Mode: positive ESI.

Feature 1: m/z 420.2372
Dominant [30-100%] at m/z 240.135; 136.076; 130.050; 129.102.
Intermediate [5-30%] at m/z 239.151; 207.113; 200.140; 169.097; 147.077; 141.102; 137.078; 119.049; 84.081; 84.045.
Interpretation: Fragments with one fitting formula: 84.081 C5H10N+. tR 2.4 min.

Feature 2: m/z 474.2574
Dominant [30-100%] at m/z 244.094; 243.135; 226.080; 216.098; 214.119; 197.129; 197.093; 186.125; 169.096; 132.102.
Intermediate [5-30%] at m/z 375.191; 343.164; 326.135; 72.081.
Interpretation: Fragments with one fitting formula: 72.081 C4H10N+. tR 2.3 min.

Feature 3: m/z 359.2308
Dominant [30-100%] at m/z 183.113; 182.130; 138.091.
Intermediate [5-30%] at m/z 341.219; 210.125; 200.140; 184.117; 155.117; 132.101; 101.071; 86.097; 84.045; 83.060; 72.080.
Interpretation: Fragments with one fitting formula: 132.101 C6H14NO2+, 101.071 C4H9N2O+, 83.060 C4H7N2+, 72.080 C4H10N+. tR 2.3 min.

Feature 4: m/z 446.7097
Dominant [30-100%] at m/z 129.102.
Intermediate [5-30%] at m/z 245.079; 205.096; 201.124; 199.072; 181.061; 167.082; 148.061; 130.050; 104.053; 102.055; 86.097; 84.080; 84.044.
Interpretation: Fragments with one fitting formula: 102.055 C4H8NO2+, 84.080 C5H10N+, 84.044 C4H6NO+. Often a marker: 84.080 (lysine or pipecolate immonium), 84.044 (glutamate or glutamine fragment); isomers are possible. tR 2.4 min.

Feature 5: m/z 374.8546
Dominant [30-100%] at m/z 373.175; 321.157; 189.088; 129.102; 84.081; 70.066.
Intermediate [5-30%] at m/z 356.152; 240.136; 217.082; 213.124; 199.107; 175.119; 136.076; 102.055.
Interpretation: Unassigned. tR 2.4 min.

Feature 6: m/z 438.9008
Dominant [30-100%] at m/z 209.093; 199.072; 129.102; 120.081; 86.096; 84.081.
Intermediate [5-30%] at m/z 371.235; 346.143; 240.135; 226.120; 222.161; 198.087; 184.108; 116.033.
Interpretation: Fragments with one fitting formula: 116.033 C4H6NO3+, 86.096 C5H12N+, 84.081 C5H10N+. Often a marker: 86.096 (leucine or isoleucine immonium), 84.081 (lysine or pipecolate immonium); isomers are possible. tR 2.3 min.

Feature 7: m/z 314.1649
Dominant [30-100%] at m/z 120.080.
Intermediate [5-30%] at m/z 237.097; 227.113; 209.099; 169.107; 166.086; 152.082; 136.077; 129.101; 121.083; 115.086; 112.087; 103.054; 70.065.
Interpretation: Fragments with one fitting formula: 115.086 C5H11N2O+, 70.065 C4H8N+. tR 2.3 min.

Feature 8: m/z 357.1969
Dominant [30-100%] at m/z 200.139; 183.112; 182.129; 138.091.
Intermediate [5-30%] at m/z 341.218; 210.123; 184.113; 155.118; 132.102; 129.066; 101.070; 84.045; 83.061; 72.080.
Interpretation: Fragments with one fitting formula: 138.091 C8H12NO+, 101.070 C4H9N2O+, 72.080 C4H10N+. tR 2.3 min.

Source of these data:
Sample origin: Mus musculus
Instrument: impact
Preparation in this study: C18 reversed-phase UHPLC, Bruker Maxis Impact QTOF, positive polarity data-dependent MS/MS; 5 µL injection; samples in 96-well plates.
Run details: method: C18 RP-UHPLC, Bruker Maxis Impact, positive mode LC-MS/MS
